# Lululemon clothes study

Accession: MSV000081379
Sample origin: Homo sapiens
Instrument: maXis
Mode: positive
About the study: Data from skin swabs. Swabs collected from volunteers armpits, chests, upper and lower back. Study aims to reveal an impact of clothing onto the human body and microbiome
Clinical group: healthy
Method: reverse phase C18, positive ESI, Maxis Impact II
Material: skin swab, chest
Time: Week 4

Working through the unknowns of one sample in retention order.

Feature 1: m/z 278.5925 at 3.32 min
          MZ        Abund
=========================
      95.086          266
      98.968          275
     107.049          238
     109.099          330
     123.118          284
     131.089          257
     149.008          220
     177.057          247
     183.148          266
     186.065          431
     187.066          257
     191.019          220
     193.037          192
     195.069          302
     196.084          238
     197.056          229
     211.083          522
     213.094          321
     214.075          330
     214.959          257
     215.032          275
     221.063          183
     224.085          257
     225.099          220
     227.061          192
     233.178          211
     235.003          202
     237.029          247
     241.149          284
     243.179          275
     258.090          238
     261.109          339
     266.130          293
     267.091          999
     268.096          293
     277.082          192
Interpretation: No annotation.

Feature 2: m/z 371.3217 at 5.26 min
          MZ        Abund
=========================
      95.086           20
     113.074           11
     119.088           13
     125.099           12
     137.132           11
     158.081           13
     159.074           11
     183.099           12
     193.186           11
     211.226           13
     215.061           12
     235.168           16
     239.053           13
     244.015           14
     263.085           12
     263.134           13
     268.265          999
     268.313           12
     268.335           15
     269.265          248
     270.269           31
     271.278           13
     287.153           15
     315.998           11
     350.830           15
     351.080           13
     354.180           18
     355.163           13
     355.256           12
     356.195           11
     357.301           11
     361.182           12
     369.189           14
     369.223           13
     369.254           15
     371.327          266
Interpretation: Ion formula probably C21H43N2O3+. This scan alone may not settle the call.
Peak formulas, by exact mass: 268.265 C17H34NO+; 371.327 C21H43N2O3+ (precursor)

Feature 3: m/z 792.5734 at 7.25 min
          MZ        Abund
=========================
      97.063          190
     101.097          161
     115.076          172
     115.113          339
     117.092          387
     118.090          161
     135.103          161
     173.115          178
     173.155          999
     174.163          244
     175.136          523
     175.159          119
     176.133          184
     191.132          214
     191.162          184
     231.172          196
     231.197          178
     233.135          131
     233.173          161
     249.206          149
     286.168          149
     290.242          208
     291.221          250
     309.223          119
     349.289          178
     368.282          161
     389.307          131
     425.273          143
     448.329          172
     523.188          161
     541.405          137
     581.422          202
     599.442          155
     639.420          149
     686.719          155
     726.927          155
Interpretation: Ion formula probably C42H83NO10P+.
Peak formulas, by exact mass: 97.063 C6H9O+; 101.097 C6H13O+; 115.076 C6H11O2+; 115.113 C7H15O+; 117.092 C6H13O2+; 135.103 C6H15O3+; 173.155 C10H21O2+; 231.172 C16H23O+; 231.197 C13H27O3+; 233.135 C18H17+; 233.173 C12H25O4+; 249.206 C13H29O4+; 309.223 C22H29O+; 368.282 C21H38NO4+; 389.307 C25H41O3+; 448.329 C23H46NO7+; 599.442 C34H64O6P+; 639.420 C32H64O10P+

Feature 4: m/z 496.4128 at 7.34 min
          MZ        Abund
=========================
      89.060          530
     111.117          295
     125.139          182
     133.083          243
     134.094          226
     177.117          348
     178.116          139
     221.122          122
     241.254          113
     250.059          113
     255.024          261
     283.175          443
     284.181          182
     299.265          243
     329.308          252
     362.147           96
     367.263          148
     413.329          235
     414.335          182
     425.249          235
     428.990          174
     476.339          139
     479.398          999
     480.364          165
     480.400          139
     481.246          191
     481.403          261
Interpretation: Low-mass fragments fit 111.117 C8H15+, 89.060 C4H9O2+.

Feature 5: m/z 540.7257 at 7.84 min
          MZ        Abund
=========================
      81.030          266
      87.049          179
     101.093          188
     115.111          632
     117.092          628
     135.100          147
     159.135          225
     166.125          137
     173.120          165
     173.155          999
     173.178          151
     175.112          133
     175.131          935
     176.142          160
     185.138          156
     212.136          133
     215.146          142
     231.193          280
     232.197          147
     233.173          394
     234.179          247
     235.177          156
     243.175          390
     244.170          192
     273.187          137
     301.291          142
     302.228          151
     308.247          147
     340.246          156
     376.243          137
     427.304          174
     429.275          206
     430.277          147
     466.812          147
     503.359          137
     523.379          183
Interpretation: Low-mass fragments fit 173.178 C8H21N4+, 135.100 C6H15O3+.

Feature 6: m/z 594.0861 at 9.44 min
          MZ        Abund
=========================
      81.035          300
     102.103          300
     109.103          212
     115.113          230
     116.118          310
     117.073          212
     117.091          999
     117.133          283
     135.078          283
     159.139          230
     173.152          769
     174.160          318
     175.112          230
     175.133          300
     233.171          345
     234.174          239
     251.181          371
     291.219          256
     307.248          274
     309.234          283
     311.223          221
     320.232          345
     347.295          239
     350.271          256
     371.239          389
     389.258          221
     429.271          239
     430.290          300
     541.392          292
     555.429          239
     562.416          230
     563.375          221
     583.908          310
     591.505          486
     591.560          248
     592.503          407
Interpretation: Low-mass fragments fit 174.160 C8H20N3O+, 116.118 C5H14N3+, 115.113 C7H15O+, 109.103 C8H13+, 102.103 C4H12N3+.
